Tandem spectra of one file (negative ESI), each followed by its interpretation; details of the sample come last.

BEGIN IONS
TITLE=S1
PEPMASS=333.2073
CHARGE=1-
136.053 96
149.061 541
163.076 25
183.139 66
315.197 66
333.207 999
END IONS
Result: [M-H]- of C20H30O4; best candidate, uncertain: 7'-Carboxy-gamma-chromanol, Cc1c(O)cc2c(c1C)OC(C)(CCCC(C)CCC(=O)O)CC2. Class: Benzopyrans. Confidence 0.56. Elutes at 778 s. Collision energy 30.
Peaks:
136.053: C8H8O2-•
149.061: C9H9O2-
163.076: C10H11O2-
183.139: C11H19O2-
315.197: C20H27O3- (loss of H2O)
333.207: C20H29O4- (precursor)
Structure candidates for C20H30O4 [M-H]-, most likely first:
7'-Carboxy-gamma-chromanol, Cc1c(O)cc2c(c1C)OC(C)(CCCC(C)CCC(=O)O)CC2 (0.56)
not listed (0.44)

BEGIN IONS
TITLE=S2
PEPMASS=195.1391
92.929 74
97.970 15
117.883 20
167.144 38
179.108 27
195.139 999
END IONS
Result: Composition C12H19O2-; not identified further. Elutes at 761 s. Collision energy 30.

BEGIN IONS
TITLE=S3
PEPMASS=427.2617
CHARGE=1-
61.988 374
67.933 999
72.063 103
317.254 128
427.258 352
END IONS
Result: Composition C24H40ClO4-; not identified further. This scan alone may not settle the call. Much of the strong signal is not assigned to this ion. Elutes at 780 s. Collision energy 30.

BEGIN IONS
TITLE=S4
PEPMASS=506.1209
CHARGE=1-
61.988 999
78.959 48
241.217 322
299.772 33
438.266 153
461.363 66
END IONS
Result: Ranked ion formulas (unconfirmed): C16H30NO13P2- (64% of fragment height). Under C16H30NO13P2-: fragment formulas: 241.217 C15H29O2-, 78.959 O3P-. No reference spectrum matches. Elutes at 771 s. Collision energy 30.

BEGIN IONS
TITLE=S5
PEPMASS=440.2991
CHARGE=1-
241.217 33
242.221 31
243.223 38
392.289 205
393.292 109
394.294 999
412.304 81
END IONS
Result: Tentative composition C22H43NNaO6-. This ion alone may not settle the call. Confidence 0.58. Elutes at 780 s. Collision energy 30.
Peaks:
394.294: C21H41NNaO4- (loss of CH2O2)
412.304: C21H43NNaO5- (loss of CO)

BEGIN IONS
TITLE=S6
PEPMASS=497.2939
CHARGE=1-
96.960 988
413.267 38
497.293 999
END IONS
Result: Tentative composition C27H45O6S-. Class: Steroids and steroid derivatives. Confidence 0.77. Elutes at 781 s. Collision energy 30.
Peaks:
96.960: HO4S-
497.293: C27H45O6S- (precursor)
Structure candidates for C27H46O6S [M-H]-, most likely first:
CC(C)CCCC(CO)C1CCC2C3CC=C4C(O)C(OS(=O)(=O)O)CCC4(C)C3CCC12C (0.10)
CC(C)CCCC(COS(=O)(=O)O)C1CCC2C3CC=C4C(O)C(O)CCC4(C)C3CCC12C (0.10)
CC(C)C(CCC(C)C1CCC2C3C(O)CC4CC(=O)CCC4(C)C3CCC12C)OS(=O)(=O)O (in silico) (0.03)
not listed (0.77)

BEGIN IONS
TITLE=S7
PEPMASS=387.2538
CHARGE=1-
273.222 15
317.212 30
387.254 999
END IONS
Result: [M-H]- of C24H36O4; best candidate, uncertain: 3,7-Diketocholanic acid, CC(CCC(=O)O)C1CCC2C3C(=O)CC4CC(=O)CCC4(C)C3CCC12C. This scan alone may not settle the call. Confidence 0.63. Elutes at 767 s. Collision energy 30.
Peaks:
273.222: C19H29O-
317.212: C20H29O3- (loss of C4H6O)
387.254: C24H35O4- (precursor)
Structure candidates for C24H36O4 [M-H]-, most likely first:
3,7-Diketocholanic acid, CC(CCC(=O)O)C1CCC2C3C(=O)CC4CC(=O)CCC4(C)C3CCC12C (0.63)
CC(CCC(=O)O)C1CC(=O)C2C3CCC4CC(=O)CCC4(C)C3CCC12C (0.07)
CC(CCC(=O)O)CC12CCCC1C1C(=O)CC3CC(=O)CCC3(C)C1CC2 (0.06)
not listed (0.24)

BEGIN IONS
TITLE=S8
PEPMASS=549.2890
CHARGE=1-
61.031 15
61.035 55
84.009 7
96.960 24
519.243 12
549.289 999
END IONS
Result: Tentative composition C30H45O7S-. Elutes at 765 s. Collision energy 30.

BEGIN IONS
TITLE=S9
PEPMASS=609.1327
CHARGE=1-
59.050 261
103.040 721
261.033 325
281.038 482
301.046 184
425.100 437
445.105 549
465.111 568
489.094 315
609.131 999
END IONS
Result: No formula scored well. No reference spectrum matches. Elutes at 772 s. Collision energy 30.

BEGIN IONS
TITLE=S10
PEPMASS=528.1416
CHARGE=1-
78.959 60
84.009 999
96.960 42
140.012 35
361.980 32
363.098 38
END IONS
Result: Ranked ion formulas (unconfirmed): C19H32NO12P2- (79% of fragment height). Top candidate: [M-H]- of C19H33NO12P2. Under C19H32NO12P2-: main product ions: 84.009 C3H2NO2-, 78.959 O3P-. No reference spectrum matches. Elutes at 771 s. Collision energy 30.

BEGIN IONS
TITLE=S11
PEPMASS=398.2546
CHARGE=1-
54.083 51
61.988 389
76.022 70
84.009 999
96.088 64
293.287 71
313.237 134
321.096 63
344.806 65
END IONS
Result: Ranked ion formulas (unconfirmed): C21H36NO6- (57% of fragment height). Under C21H36NO6-: fragments: 313.237 C18H33O4-, 84.009 C3H2NO2-. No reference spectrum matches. Elutes at 765 s. Collision energy 30.

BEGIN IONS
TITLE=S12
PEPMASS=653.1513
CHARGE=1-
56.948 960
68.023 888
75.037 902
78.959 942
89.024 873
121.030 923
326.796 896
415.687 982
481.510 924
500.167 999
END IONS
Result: Tentative composition C32H29O15-. This scan alone may not settle the call. Much of the strong signal is not assigned to this ion. Elutes at 778 s. Collision energy 30.

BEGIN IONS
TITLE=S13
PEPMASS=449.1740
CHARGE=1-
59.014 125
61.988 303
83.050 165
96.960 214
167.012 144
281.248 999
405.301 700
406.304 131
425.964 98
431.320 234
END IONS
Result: No formula scored well. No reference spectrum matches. Elutes at 764 s. Collision energy 30.

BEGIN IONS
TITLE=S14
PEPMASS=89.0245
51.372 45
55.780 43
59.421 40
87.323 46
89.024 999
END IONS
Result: Composition C3H5O3-; not identified further. This scan alone may not settle the call. Elutes at 770 s. Collision energy 30.

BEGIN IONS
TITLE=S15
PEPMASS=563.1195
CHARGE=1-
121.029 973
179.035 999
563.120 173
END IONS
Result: Likely formula C29H24O12 ([M-H]-, ion C29H23O12-). Confidence 0.76. Elutes at 775 s. Collision energy 30.
Peaks:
121.029: C7H5O2-
179.035: C9H7O4-
563.120: C29H23O12- (precursor)

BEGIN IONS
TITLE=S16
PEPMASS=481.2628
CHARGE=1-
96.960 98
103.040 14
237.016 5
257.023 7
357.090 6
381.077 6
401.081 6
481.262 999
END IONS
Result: Tentative composition C26H41O6S-. Confidence 0.81. Elutes at 761 s. Collision energy 30.
Peaks:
96.960: HO4S-
103.040: C4H7O3-
481.262: C26H41O6S- (precursor)

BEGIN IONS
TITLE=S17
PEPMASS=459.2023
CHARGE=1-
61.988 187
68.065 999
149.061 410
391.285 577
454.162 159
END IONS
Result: Tentative composition C25H31O8-. Much of the strong signal is not assigned to this ion. Elutes at 765 s. Collision energy 30.

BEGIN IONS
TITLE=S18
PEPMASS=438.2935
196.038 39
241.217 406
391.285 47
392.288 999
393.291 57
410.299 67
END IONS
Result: Composition C25H41O6-; not identified further. The selected precursor is its M+1 isotope peak. Elutes at 779 s. Collision energy 30.

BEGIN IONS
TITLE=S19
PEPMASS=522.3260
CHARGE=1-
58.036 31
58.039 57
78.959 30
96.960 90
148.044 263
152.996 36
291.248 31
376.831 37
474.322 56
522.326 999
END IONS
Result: Tentatively Met-DCA, CSCCC(NC(=O)CCC(C)C1CCC2C3CCC4CC(O)CCC4(C)C3CC(O)C12C)C(=O)O or a related isomer (C29H49NO5S, [M-H]-). Class: Steroids and steroid derivatives. This scan alone may not settle the call. Confidence 0.66. Elutes at 767 s. Collision energy 30.
Peaks:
96.960: HO4S-
148.044: C5H10NO2S-
474.322: C28H44NO5- (loss of CH4S)
522.326: C29H48NO5S- (precursor)
Structure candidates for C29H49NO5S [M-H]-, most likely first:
Met-CDCA, CSCCC(NC(=O)CCC(C)C1CCC2C3C(O)CC4CC(O)CCC4(C)C3CCC12C)C(=O)O (0.13)
Met-DCA, CSCCC(NC(=O)CCC(C)C1CCC2C3CCC4CC(O)CCC4(C)C3CC(O)C12C)C(=O)O (0.12)
not listed (0.75)

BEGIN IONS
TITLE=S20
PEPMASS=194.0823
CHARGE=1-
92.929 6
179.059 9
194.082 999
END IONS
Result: Likely formula C10H13NO3 ([M-H]-, ion C10H12NO3-). This scan alone may not settle the call. Confidence 0.80. Elutes at 765 s. Collision energy 30.
Peaks:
179.059: C9H9NO3-•
194.082: C10H12NO3- (precursor)

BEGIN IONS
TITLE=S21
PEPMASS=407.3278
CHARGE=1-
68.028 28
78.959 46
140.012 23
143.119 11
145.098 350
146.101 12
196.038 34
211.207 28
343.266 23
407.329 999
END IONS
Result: Likely formula C24H44N2O3 ([M-H]-, ion C24H43N2O3-). Class: Carboxylic acids and derivatives. Confidence 0.93. Elutes at 768 s. Collision energy 30.
Peaks:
145.098: C6H13N2O2-
211.207: C14H27O-
407.329: C24H43N2O3- (precursor)

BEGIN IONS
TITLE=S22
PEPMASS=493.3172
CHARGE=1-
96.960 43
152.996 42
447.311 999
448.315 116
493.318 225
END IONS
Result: Tentative composition C28H45O7-. Confidence 0.78. Elutes at 768 s. Collision energy 30.
Peaks:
447.311: C27H43O5- (loss of CH2O2)
493.318: C28H45O7- (precursor)

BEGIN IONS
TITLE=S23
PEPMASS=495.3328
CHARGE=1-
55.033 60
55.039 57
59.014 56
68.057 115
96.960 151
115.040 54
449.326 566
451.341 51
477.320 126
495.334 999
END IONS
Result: Tentative composition C28H47O7-. Confidence 0.51. Elutes at 767 s. Collision energy 30.
Peaks:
59.014: C2H3O2-
115.040: C5H7O3-
449.326: C27H45O5- (loss of CH2O2)
451.341: C27H47O5- (loss of CO2)
495.334: C28H47O7- (precursor)

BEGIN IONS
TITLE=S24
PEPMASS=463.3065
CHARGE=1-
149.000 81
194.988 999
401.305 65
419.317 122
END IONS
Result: Tentative composition C27H43O6-. Much of the strong signal is not assigned to this ion. The spectrum may be mixed. Elutes at 773 s. Collision energy 30.

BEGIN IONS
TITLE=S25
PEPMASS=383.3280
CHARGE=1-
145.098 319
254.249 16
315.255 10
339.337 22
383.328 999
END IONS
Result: Tentatively 2-amino-6-(hexadecanoylamino)hexanoic acid, CCCCCCCCCCCCCCCC(=O)NCCCCC(N)C(=O)O or a related isomer (C22H44N2O3, [M-H]-). Confidence 0.67. Elutes at 776 s. Collision energy 30.
Peaks:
145.098: C6H13N2O2-
254.249: C16H32NO-
339.337: C21H43N2O- (loss of CO2)
383.328: C22H43N2O3- (precursor)
Structure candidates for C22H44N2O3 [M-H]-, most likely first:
2-amino-6-(hexadecanoylamino)hexanoic acid, CCCCCCCCCCCCCCCC(=O)NCCCCC(N)C(=O)O (0.67)
Lys-C16:0, CCCCCCCCCCCCCCCC(=O)NC(CCCCN)C(=O)O (0.05)
not listed (0.28)

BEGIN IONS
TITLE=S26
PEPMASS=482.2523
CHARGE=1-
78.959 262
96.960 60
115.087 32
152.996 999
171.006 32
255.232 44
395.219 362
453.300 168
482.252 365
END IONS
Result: A weak lead: LPS 15:0, C21H42NO9P, [M-H]-. Confidence 0.54. Elutes at 772 s. Collision energy 30.
Peaks:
78.959: O3P-
152.996: C3H6O5P-
255.232: C16H31O2-
395.219: C18H36O7P- (loss of C3H5NO2)
482.252: C21H41NO9P- (precursor)

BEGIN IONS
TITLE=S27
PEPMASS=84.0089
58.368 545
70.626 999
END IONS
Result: Tentative composition C3H2NO2-. This scan alone may not settle the call. Much of the strong signal is not assigned to this ion. Elutes at 775 s. Collision energy 30.

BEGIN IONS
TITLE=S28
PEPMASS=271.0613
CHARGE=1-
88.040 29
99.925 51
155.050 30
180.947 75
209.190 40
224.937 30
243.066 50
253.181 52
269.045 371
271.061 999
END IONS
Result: Likely formula C15H12O5 ([M-H]-, ion C15H11O5-). Elutes at 765 s. Collision energy 30.

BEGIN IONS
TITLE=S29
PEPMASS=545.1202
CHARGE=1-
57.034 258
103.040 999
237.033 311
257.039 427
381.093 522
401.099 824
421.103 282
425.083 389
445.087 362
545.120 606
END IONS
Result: No formula scored well. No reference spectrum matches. Elutes at 766 s. Collision energy 30.

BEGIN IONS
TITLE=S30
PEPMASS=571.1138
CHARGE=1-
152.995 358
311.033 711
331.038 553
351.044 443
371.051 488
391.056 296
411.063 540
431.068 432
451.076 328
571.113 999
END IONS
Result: No formula scored well. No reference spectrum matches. Elutes at 762 s. Collision energy 30.

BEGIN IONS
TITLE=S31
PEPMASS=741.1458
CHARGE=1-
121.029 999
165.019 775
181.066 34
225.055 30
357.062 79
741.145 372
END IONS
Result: [M-H]- of C38H30O16; best candidate, uncertain: O=C(O)c1ccc(C(=O)OCCOC(=O)c2ccc(C(=O)OCCOC(=O)c3ccc(C(=O)OCCOC(=O)c4ccc(C(=O)O)cc4)cc3)cc2)cc1. Confidence 0.56. Elutes at 767 s. Collision energy 30.
Peaks:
121.029: C7H5O2-
165.019: C8H5O4-
357.062: C18H13O8-
741.145: C38H29O16- (precursor)
Structure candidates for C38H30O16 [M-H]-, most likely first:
O=C(O)c1ccc(C(=O)OCCOC(=O)c2ccc(C(=O)OCCOC(=O)c3ccc(C(=O)OCCOC(=O)c4ccc(C(=O)O)cc4)cc3)cc2)cc1 (0.56)
O=C(O)c1cccc(C(=O)OCCOC(=O)c2cccc(C(=O)OCCOC(=O)c3cccc(C(=O)OCCOC(=O)c4cccc(C(=O)O)c4)c3)c2)c1 (in silico) (0.03)
not listed (0.41)

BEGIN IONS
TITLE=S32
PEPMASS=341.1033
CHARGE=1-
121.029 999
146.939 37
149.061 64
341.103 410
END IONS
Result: Likely formula C19H18O6 ([M-H]-, ion C19H17O6-). Confidence 0.85. Elutes at 769 s. Collision energy 30.
Peaks:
121.029: C7H5O2-
149.061: C9H9O2-
341.103: C19H17O6- (precursor)

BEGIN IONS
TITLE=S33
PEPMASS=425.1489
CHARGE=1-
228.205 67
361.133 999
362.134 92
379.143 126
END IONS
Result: Neutral losses: CH2O2 to 379.143, CH2O2 + H2O to 361.133. No formula scored well. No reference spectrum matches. Elutes at 760 s. Collision energy 30.

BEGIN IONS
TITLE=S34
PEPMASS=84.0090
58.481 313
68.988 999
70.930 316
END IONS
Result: Composition C3H2NO2-; not identified further. This scan alone may not settle the call. Much of the strong signal is not assigned to this ion. Elutes at 760 s. Collision energy 30.

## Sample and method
Instrument: Thermo Scientific Q Exactive Plus
